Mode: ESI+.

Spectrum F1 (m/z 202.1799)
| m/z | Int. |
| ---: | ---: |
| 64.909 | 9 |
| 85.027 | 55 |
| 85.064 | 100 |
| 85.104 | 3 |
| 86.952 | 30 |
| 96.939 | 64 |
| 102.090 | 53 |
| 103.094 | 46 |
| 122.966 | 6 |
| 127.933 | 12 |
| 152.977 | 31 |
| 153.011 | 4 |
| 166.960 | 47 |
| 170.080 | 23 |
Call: The ion is C11H24NO2+. Much of the strong signal is not assigned to this ion. Retention 3.1 min.

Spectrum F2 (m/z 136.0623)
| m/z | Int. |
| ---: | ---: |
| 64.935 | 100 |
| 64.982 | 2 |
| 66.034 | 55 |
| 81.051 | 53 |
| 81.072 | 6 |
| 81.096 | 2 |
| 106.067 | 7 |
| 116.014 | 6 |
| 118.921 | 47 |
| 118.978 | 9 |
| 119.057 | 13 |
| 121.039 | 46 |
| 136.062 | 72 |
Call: Tentative composition C5H6N5+. This scan alone may not settle the call. Much of the strong signal is not assigned to this ion. Retention 3.1 min.

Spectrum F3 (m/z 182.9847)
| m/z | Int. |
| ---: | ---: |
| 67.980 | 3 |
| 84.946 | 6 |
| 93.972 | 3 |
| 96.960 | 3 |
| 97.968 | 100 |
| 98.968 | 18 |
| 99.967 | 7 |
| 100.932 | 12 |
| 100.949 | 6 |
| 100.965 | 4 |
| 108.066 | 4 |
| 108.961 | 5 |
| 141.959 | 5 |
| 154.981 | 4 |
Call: Reads as inorganic or metal-containing ion. Estimated probability 0.80. Retention 3.1 min.

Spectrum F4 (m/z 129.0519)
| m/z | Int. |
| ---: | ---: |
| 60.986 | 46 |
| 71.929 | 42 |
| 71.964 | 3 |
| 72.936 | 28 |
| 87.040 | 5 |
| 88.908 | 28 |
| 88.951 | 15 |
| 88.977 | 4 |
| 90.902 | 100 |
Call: Reads as inorganic or metal-containing ion. Estimated probability 0.80. Retention 3.1 min.

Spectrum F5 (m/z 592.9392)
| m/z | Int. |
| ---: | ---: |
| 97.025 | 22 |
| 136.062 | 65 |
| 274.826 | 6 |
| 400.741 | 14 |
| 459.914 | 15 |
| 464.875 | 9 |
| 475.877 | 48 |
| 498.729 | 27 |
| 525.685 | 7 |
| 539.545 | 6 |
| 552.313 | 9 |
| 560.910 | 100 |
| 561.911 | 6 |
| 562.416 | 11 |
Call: Reads as inorganic or metal-containing ion. Estimated probability 0.65. Retention 3.1 min.

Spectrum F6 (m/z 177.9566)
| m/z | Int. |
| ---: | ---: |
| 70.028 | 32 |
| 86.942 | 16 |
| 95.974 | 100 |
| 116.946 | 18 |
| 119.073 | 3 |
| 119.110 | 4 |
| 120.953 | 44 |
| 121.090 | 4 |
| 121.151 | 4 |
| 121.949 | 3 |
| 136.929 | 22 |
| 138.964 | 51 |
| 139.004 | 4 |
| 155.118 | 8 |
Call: Reads as inorganic or metal-containing ion. Estimated probability 0.65. Retention 3.2 min.

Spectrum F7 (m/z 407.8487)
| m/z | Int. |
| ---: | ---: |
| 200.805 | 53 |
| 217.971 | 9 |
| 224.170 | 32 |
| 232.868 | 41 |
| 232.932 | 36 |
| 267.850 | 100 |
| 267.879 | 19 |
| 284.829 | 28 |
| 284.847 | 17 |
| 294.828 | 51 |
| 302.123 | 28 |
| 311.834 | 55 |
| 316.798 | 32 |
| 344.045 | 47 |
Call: Reads as inorganic or metal-containing ion. Estimated probability 0.65. Retention 3.2 min.

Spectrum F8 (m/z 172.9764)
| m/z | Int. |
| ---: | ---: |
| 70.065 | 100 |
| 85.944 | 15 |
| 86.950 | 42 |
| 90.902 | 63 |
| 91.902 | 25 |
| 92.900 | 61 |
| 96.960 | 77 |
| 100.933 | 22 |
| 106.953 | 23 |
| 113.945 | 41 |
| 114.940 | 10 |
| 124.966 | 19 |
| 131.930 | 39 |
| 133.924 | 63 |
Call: Reads as inorganic or metal-containing ion. Estimated probability 0.65. Retention 3.2 min.

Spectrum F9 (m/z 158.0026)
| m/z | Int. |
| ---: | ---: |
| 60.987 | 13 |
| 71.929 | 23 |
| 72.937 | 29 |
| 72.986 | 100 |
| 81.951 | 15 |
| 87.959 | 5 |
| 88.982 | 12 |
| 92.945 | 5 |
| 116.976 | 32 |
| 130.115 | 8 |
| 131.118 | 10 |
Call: Reads as inorganic or metal-containing ion. Estimated probability 0.80. Retention 3.2 min.

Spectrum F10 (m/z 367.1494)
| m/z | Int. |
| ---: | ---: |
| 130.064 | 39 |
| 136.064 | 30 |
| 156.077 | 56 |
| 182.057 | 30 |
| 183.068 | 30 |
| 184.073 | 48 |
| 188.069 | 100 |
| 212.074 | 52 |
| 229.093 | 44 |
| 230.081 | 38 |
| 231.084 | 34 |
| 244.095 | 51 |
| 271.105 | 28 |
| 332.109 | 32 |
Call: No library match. Formula: undetermined. Retention 3.2 min.

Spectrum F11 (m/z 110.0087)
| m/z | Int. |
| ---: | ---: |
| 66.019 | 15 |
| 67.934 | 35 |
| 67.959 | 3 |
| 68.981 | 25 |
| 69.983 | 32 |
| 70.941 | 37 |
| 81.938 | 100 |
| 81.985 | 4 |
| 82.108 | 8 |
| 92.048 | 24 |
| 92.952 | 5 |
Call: Reads as inorganic or metal-containing ion. Estimated probability 0.65. Retention 3.2 min.

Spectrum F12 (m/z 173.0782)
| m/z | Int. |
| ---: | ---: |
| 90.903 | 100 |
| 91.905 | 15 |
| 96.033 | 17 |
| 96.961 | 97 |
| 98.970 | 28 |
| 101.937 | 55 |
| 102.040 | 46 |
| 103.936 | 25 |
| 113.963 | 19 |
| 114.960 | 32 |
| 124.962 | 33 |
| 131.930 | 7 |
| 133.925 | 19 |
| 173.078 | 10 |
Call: Reads as inorganic or metal-containing ion. This scan alone may not settle the call. Estimated probability 0.78. Retention 3.2 min.

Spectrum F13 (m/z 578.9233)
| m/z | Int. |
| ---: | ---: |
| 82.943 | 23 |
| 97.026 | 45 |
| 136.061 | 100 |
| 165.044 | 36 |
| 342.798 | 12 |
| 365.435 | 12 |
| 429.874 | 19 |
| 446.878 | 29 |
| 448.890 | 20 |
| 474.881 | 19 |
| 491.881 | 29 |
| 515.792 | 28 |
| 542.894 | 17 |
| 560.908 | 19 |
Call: Reads as inorganic or metal-containing ion. Estimated probability 0.65. Retention 3.2 min.

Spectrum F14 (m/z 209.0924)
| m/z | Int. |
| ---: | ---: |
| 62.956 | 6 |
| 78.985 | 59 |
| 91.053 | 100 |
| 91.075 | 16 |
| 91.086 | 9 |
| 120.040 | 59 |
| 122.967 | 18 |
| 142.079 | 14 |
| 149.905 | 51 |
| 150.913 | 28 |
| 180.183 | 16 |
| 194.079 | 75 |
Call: The ion is C10H13N2O3+. This scan alone may not settle the call. Much of the strong signal is not assigned to this ion. Retention 3.3 min.

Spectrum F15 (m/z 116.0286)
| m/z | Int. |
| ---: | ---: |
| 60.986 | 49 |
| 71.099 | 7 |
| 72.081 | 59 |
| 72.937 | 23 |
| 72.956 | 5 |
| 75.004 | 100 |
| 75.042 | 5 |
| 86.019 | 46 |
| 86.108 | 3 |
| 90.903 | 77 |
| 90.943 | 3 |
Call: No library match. Formula: undetermined. Losses from the precursor: CH2O to 86.019. Retention 3.3 min.

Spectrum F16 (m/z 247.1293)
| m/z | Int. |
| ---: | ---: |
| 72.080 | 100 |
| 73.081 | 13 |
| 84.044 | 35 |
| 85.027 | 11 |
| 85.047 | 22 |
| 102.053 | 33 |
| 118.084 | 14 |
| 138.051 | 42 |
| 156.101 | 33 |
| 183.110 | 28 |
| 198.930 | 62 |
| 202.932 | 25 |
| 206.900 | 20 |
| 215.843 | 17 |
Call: Tentative composition C10H19N2O5+. Retention 3.3 min.

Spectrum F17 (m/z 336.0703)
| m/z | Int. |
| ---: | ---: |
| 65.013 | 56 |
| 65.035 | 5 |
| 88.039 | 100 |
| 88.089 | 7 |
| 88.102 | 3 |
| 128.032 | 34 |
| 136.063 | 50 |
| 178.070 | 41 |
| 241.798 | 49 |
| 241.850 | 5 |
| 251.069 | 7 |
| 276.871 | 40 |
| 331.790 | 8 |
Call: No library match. Formula: undetermined. Retention 3.3 min.

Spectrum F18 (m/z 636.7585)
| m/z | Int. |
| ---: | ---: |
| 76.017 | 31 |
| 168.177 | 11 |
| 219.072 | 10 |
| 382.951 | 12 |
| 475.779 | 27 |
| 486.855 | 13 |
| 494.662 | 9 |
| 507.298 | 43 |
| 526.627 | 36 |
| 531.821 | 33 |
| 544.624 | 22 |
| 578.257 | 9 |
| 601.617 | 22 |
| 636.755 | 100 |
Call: Reads as inorganic or metal-containing ion. Estimated probability 0.65. Retention 3.4 min.

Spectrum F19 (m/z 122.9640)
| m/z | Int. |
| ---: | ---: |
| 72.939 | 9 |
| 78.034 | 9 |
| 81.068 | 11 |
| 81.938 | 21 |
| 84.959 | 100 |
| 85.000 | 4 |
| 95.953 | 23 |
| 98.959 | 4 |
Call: Reads as inorganic or metal-containing ion. Estimated probability 0.80. Retention 3.4 min.

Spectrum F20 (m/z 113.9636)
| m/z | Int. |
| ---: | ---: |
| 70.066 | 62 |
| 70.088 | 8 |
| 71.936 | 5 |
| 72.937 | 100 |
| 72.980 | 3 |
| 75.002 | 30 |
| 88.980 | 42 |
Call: Reads as inorganic or metal-containing ion. This scan alone may not settle the call. Estimated probability 0.77. Retention 3.4 min.

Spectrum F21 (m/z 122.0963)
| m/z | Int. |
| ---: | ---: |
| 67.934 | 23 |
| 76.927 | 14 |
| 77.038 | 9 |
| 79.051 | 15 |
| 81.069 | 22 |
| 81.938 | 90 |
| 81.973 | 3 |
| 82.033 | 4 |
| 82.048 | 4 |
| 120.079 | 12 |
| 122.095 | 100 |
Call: Tentative composition C8H12N+. This scan alone may not settle the call. Much of the strong signal is not assigned to this ion. Retention 3.5 min.

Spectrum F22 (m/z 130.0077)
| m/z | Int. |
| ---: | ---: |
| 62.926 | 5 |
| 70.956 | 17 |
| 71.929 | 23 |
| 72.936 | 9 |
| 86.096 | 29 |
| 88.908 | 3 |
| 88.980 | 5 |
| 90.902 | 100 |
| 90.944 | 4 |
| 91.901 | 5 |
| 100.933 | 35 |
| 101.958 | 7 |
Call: Reads as inorganic or metal-containing ion. Estimated probability 0.80. Retention 3.5 min.

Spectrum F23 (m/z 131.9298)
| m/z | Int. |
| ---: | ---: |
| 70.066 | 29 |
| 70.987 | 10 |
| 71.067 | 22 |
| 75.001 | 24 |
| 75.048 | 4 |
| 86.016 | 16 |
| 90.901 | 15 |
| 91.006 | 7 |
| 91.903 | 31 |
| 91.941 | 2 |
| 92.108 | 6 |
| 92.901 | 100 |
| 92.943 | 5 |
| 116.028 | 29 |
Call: Reads as inorganic or metal-containing ion. This scan alone may not settle the call. Estimated probability 0.76. Retention 3.5 min.

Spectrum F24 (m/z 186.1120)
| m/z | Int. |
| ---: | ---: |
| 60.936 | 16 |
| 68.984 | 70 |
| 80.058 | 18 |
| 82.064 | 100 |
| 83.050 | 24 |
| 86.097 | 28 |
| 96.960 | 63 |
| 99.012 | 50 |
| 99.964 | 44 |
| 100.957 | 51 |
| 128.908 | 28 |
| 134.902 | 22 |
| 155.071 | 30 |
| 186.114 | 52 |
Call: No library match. Formula: undetermined. Retention 3.5 min.

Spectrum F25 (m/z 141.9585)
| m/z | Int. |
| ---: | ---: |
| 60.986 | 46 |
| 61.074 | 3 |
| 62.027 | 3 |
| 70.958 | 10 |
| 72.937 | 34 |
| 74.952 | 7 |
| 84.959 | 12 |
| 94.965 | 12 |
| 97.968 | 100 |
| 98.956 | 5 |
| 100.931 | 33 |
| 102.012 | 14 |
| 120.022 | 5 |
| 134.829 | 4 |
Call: Reads as inorganic or metal-containing ion. Estimated probability 0.80. Retention 3.6 min.

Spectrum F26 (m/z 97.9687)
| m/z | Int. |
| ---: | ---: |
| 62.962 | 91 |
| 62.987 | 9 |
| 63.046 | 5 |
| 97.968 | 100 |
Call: Reads as inorganic or metal-containing ion. This scan alone may not settle the call. Estimated probability 0.78. Retention 3.6 min.

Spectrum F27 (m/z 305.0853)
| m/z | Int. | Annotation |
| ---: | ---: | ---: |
| 74.022 | 13 |  |
| 84.044 | 24 | C4H6NO+ |
| 99.053 | 9 | C2H8N2NaO+ |
| 136.060 | 19 | C4H10NO4+ |
| 156.888 | 5 |  |
| 173.043 | 100 | C6H6N4NaO+ |
| 173.933 | 3 |  |
| 174.044 | 3 |  |
| 220.874 | 9 |  |
| 279.201 | 5 |  |
Call: Tentative composition C11H14N4NaO5+. Estimated probability 0.50. Retention 3.6 min.

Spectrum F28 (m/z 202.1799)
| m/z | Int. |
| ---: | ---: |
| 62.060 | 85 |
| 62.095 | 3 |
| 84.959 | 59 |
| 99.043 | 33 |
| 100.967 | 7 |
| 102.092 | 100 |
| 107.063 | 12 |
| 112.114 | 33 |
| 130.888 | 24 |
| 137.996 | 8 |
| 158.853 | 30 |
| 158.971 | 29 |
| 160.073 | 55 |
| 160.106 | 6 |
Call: [M+H]+ of C11H23NO2; best candidate, uncertain: 4-Hydroxy-1-(2-hydroxyethyl)-2,2,6,6-tetramethylpiperidine, CC1(C)CC(O)CC(C)(C)N1CCO. Much of the strong signal is not assigned to this ion. Retention 3.6 min.

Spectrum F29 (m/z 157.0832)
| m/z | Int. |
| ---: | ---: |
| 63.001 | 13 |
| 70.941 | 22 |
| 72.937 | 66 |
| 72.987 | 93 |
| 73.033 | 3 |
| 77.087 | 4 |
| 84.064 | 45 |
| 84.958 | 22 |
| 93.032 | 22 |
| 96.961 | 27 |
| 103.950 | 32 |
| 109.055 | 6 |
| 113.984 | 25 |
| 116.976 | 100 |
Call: Reads as inorganic or metal-containing ion. Estimated probability 0.80. Retention 3.6 min.

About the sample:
Species: Homo sapiens
MS platform: 6540 Q-TOF LC/MS
Material: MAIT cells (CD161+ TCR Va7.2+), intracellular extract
Time: 16 h
Treatment: unstimulated control
Data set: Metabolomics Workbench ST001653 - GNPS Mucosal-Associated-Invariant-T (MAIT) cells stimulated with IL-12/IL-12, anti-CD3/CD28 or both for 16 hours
